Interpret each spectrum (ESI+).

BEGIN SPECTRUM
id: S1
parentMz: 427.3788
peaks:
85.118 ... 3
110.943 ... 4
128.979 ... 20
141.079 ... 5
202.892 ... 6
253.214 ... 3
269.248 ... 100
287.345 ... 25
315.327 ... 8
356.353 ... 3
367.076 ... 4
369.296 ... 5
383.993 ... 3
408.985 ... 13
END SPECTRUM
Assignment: Ranked ion formulas (unconfirmed): C26H51O4+ 0.08. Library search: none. RT = 56 s

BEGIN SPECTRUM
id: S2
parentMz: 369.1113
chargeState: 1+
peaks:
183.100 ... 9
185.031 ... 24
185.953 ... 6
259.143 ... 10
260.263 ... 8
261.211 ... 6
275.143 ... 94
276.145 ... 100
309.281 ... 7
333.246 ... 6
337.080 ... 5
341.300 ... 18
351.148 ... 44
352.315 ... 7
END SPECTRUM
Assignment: The ion is C24H17O4+. This scan alone may not settle the call. Much of the strong signal is not assigned to this ion. RT = 266 s

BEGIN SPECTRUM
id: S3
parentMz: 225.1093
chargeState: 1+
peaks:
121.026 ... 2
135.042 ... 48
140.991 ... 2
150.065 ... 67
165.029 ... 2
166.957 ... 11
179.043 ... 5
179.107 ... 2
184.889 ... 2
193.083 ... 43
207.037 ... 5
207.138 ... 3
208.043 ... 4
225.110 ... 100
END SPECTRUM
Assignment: Neutral losses: CH4O to 193.083. No formula scored well. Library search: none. RT = 314 s

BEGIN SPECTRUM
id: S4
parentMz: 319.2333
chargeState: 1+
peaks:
116.070 ... 17 [C5H10NO2+]
187.144 ... 100 [C9H19N2O2+]
319.234 ... 16 [C14H31N4O4+ precursor]
END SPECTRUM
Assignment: Likely formula C14H30N4O4 ([M+H]+, ion C14H31N4O4+). RT = 280 s.
Ranked candidates for C14H30N4O4 [M+H]+: COC(=O)NCCCNCCCCNCCCNC(=O)OC (in silico) (20%); other (80%)

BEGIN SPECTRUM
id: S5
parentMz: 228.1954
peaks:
95.085 ... 77 [C7H11+]
97.101 ... 26 [C7H13+]
109.101 ... 69 [C8H13+]
127.012 ... 16
128.015 ... 20
133.101 ... 21 [C10H13+]
168.076 ... 27
175.148 ... 85 [C13H19+]
183.065 ... 32
193.159 ... 46 [C13H21O+]
210.185 ... 97 [C13H24NO+]
211.060 ... 100
211.169 ... 16 [C13H23O2+]
228.195 ... 56 [C13H26NO2+ precursor]
END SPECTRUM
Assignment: Likely formula C13H25NO2 ([M+H]+, ion C13H26NO2+). RT = 341 s.
Ranked candidates for C13H25NO2 [M+H]+: 13-aminotridec-8-enoic acid, NCCCCC=CCCCCCCC(=O)O (31%); other (69%)

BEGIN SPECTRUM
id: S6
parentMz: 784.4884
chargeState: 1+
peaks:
117.091 ... 4
131.070 ... 8 [C6H11O3+]
133.086 ... 100 [C6H13O3+]
175.096 ... 5 [C8H15O4+]
177.112 ... 23 [C8H17O4+]
184.073 ... 19 [C9H12O4+•]
END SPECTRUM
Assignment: Tentatively HO-PEG17-OH, OCCOCCOCCOCCOCCOCCOCCOCCOCCOCCOCCOCCOCCOCCOCCOCCOCCO (C34H70O18, [M+NH4]+). Likely class: Organooxygen compounds. RT = 184 s.
Ranked candidates for C34H70O18 [M+NH4]+: HO-PEG17-OH, OCCOCCOCCOCCOCCOCCOCCOCCOCCOCCOCCOCCOCCOCCOCCOCCOCCO (56%); other (44%)

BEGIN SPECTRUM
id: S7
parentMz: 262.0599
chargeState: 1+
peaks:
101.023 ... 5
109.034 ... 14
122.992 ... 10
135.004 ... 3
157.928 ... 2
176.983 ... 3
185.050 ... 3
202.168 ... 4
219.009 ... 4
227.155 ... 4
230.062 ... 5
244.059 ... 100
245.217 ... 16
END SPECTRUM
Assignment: Best ion formula, uncertain: C12H14ClNNaO2+. This ion alone may not settle the call. Much of the strong signal is not assigned to this ion. RT = 239 s

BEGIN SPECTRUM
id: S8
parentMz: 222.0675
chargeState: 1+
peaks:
142.077 ... 3
170.072 ... 4
177.046 ... 39 [C11H10Cl+]
194.073 ... 2
204.057 ... 14 [C12H11ClN+]
205.041 ... 100 [C12H10ClO+]
222.068 ... 33 [C12H13ClNO+ precursor]
END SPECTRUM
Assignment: Likely Dehydronorketamine, NC1(c2ccccc2Cl)CCC=CC1=O (C12H12ClNO, [M+H]+). Likely class: Benzene and substituted derivatives. RT = 329 s.
Ranked candidates for C12H12ClNO [M+H]+: Dehydronorketamine, NC1(c2ccccc2Cl)CCC=CC1=O (73%); other (27%)

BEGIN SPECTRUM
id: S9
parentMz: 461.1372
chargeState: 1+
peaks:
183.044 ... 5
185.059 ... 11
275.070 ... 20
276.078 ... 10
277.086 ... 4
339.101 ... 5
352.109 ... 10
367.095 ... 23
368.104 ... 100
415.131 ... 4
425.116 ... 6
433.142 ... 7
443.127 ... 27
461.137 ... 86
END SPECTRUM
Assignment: Neutral losses: H2O to 443.127. Ranked ion formulas (unconfirmed): C30H21O5+ 0.80; C27H22FO6+ 0.13. Under C30H21O5+: fragment formulas: 443.127 C30H19O4+, 433.142 C29H21O4+, 425.116 C30H17O3+, 415.131 C29H19O3+, 367.095 C24H15O4+, 339.101 C23H15O3+, 277.086 C18H13O3+, 275.070 C18H11O3+, 185.059 C12H9O2+, 183.044 C12H7O2+. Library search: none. RT = 269 s

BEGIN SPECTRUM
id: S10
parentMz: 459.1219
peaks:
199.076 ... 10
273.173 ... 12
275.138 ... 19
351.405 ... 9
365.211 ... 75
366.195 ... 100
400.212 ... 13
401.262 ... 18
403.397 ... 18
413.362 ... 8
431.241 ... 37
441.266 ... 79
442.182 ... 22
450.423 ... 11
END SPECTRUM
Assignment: Best ion formula, uncertain: C30H19O5+. This scan alone may not settle the call. Much of the strong signal is not assigned to this ion. RT = 283 s

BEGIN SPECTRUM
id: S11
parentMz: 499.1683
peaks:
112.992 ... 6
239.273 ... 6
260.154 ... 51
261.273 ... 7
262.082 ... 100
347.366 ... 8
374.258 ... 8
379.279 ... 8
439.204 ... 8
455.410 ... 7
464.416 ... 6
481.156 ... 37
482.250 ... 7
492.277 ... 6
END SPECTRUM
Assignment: Ranked ion formulas (unconfirmed): C29H27N2O4S+ 0.14. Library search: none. RT = 394 s

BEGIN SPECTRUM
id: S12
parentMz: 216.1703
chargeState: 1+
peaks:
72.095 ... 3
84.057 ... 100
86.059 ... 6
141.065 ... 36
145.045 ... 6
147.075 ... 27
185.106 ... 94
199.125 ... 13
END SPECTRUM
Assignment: The ion is C10H22N3O2+. This scan alone may not settle the call. Much of the strong signal is not assigned to this ion. RT = 240 s

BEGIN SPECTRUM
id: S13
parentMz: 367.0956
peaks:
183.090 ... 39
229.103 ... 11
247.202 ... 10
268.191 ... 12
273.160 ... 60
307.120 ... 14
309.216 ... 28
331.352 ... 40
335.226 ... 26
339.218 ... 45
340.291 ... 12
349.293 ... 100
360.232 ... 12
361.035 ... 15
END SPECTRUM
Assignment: The ion is C24H15O4+. This scan alone may not settle the call. Much of the strong signal is not assigned to this ion. RT = 278 s

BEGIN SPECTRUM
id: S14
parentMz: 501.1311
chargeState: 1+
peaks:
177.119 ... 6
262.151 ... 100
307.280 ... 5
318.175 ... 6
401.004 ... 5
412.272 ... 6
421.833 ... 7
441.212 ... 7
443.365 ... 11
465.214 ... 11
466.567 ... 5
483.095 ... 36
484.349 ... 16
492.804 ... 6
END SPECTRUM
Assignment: Best ion formula, uncertain: C24H28Cl2N2NaO4+. This ion alone may not settle the call. RT = 251 s

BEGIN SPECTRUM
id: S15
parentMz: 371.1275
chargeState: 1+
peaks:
183.044 ... 5 [C12H7O2+]
185.060 ... 17 [C12H9O2+]
259.075 ... 7 [C18H11O2+]
262.099 ... 8 [C18H14O2+•]
276.075 ... 12
277.083 ... 30
278.094 ... 27 [C18H14O3+•]
317.096 ... 5 [C24H13O+]
325.122 ... 5 [C23H17O2+]
335.106 ... 16 [C24H15O2+]
343.132 ... 6 [C23H19O3+]
352.105 ... 9
353.117 ... 45 [C24H17O3+]
371.127 ... 100 [C24H19O4+ precursor]
END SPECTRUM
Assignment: Best ion formula, uncertain: C24H19O4+. RT = 278 s

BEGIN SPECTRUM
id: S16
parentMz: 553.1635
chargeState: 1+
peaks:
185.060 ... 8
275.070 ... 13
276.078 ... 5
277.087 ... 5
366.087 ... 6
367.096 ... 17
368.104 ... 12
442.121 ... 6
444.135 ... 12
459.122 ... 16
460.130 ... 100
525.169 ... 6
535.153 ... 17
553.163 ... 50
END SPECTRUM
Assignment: Neutral losses: H2O to 535.153. Ranked ion formulas (unconfirmed): C36H25O6+ 0.81. Under C36H25O6+: fragment formulas: 535.153 C36H23O5+, 525.169 C35H25O5+, 459.122 C30H19O5+, 367.096 C24H15O4+, 277.087 C18H13O3+, 275.070 C18H11O3+, 185.060 C12H9O2+. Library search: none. RT = 284 s

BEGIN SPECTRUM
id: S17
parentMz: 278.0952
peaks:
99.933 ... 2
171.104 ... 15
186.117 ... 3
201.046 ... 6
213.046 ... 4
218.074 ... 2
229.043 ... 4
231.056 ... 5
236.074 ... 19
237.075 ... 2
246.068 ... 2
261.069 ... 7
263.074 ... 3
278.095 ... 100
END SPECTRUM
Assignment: Neutral losses: NH3 to 261.069, C2H4O2 to 218.074. Ranked ion formulas (unconfirmed): C13H16N3O2S+ 0.83. The first would be C13H15N3O2S as [M+H]+. Under C13H16N3O2S+: peaks explained: 261.069 C13H13N2O2S+, 236.074 C12H14NO2S+, 229.043 C12H9N2OS+, 218.074 C11H12N3S+. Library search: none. RT = 384 s

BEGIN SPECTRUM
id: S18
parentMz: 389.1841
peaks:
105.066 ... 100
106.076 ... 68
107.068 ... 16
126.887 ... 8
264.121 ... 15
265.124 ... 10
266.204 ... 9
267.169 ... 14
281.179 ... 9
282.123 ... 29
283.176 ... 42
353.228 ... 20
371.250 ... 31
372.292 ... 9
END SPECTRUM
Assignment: Low-mass fragments fit 105.066 C3H9N2O2+. No formula scored well. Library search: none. RT = 401 s

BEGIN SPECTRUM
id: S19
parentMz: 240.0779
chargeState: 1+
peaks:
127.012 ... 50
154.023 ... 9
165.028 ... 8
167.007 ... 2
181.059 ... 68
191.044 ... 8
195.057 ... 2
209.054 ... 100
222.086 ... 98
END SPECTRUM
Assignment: Best ion formula, uncertain: C12H15ClNO2+. The call may need more than this one scan. Much of the strong signal is not assigned to this ion. RT = 376 s

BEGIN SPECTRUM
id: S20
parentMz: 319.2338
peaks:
116.070 ... 22 [C5H10NO2+]
187.144 ... 100 [C9H19N2O2+]
263.047 ... 3
319.234 ... 11 [C14H31N4O4+ precursor]
END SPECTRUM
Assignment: Likely formula C14H30N4O4 ([M+H]+, ion C14H31N4O4+). This scan alone may not settle the call. RT = 349 s.
Ranked candidates for C14H30N4O4 [M+H]+: COC(=O)NCCCNCCCCNCCCNC(=O)OC (in silico) (14%); other (86%)

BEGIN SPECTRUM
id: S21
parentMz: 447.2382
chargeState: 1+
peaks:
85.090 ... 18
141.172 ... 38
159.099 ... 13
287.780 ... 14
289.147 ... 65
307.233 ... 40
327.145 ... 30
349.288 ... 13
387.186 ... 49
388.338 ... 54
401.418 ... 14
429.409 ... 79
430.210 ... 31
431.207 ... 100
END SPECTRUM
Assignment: Best ion formula, uncertain: C26H31N4O3+. Much of the strong signal is not assigned to this ion. RT = 437 s

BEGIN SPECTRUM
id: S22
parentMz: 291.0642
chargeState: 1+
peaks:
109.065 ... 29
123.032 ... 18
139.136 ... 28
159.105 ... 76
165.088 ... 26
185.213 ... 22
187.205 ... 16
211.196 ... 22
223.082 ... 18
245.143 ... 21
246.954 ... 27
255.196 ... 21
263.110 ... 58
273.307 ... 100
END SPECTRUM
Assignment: Best ion formula, uncertain: C18H11O4+. This scan alone may not settle the call. Much of the strong signal is not assigned to this ion. RT = 314 s

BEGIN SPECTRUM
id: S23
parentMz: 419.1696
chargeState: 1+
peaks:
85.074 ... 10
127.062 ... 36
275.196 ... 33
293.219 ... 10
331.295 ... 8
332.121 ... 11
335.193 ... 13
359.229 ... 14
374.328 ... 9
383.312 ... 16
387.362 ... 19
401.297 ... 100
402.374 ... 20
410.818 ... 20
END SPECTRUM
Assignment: The ion is C22H27O8+. This ion alone may not settle the call. Much of the strong signal is not assigned to this ion. RT = 356 s

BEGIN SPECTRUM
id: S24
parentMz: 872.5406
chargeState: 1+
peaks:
131.070 ... 8 [C6H11O3+]
133.086 ... 100 [C6H13O3+]
175.096 ... 5 [C8H15O4+]
176.042 ... 5
177.112 ... 17 [C8H17O4+]
188.184 ... 4
212.180 ... 4
216.856 ... 4
313.054 ... 6 [C13H13O9+]
323.043 ... 5
335.812 ... 4
402.248 ... 5 [C20H36NO7+]
454.967 ... 4
607.381 ... 4
END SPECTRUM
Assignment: Likely formula C38H78O20 ([M+NH4]+, ion C38H82NO20+). RT = 194 s.
Ranked candidates for C38H78O20 [M+NH4]+: OCCOCCOCCOCCOCCOCCOCCOCCOCCOCCOCCOCCOCCOCCOCCOCCOCCOCCOCCO (47%); other (53%)

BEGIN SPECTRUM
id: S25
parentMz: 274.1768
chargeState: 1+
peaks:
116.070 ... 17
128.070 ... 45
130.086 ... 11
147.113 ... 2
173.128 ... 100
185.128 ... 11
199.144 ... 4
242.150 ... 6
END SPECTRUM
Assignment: Low-mass fragments fit 130.086 C6H12NO2+, 128.070 C6H10NO2+, 116.070 C5H10NO2+. No formula scored well. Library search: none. RT = 258 s

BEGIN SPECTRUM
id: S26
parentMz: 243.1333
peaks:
102.091 ... 92 [C5H12NO+]
110.096 ... 6 [C7H12N+]
114.055 ... 5 [C5H8NO2+]
123.117 ... 39 [C9H15+]
128.070 ... 24 [C6H10NO2+]
128.107 ... 3
130.086 ... 31 [C6H12NO2+]
168.102 ... 9 [C9H14NO2+]
174.077 ... 4 [C7H12NO4+]
179.081 ... 12 [C9H11N2O2+]
193.138 ... 16
211.108 ... 34 [C10H15N2O3+]
225.067 ... 4
243.134 ... 100 [C11H19N2O4+ precursor]
END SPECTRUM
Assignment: Likely formula C11H18N2O4 ([M+H]+, ion C11H19N2O4+). RT = 326 s

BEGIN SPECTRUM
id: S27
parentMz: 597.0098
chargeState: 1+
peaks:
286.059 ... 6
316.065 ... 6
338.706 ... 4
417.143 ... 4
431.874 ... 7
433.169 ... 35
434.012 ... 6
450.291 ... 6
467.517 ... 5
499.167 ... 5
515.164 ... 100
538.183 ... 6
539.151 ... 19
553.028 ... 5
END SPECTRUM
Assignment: Likely salt cluster ion: C14H21O14Na8+. This scan alone may not settle the call. RT = 200 s

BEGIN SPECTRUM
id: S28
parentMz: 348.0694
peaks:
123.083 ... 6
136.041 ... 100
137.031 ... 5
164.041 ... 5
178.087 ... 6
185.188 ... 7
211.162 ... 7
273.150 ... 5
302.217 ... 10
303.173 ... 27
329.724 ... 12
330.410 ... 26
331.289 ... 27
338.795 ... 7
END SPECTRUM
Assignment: Best ion formula, uncertain: C10H15N5O7P+. This scan alone may not settle the call. RT = 305 s

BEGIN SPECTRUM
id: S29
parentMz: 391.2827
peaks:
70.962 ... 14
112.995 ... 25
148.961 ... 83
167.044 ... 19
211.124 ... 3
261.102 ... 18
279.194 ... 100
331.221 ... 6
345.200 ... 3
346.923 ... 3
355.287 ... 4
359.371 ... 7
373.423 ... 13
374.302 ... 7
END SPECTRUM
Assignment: Best ion formula, uncertain: C24H39O4+. Much of the strong signal is not assigned to this ion. RT = 416 s

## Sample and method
Source: Papio anubis
Instrument: LTQ Orbitrap Velos (Thermo Scientific)
Sample metadata: material: fetal cardiac tissue
Data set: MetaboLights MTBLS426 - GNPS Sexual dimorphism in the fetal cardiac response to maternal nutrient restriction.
